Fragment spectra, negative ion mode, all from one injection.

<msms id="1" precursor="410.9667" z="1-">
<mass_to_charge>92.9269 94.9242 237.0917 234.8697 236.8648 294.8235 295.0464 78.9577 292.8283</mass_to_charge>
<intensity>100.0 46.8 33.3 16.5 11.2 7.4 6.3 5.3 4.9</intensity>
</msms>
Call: Reads as inorganic or metal-containing ion.

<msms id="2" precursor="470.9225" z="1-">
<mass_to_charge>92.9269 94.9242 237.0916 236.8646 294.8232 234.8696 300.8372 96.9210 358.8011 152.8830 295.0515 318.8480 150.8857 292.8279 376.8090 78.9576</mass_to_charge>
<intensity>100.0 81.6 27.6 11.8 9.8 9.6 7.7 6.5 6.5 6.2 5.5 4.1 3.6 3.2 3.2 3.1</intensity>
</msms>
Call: Reads as inorganic or metal-containing ion.

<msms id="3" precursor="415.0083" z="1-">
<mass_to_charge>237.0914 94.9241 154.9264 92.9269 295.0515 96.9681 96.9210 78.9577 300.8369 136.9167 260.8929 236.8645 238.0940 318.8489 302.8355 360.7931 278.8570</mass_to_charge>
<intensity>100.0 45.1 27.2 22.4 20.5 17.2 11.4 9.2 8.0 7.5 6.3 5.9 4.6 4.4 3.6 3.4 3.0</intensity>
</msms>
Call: Reads as inorganic or metal-containing ion.

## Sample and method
Source given for the study: Rattus norvegicus
Instrument: Thermo Q Exactive HF-X Orbitrap
Preparation in this study: Cells washed with PBS, quenched in methanol, extracted with methanol:water 4:1 by freeze-thaw, reconstituted in methanol:water 7:3. HSS T3 reversed-phase UPLC, Q Exactive HF-X, positive and negative ESI, full scan m/z 75-1000 with data-dependent MS2.
Sample: method: negative ion mode, reversed phase HSS T3; chromatography: Reversed phase; ACQUITY UPLC HSS T3 (100 x 2.1mm,1.8um); material: Rat H9C2 cell line
Data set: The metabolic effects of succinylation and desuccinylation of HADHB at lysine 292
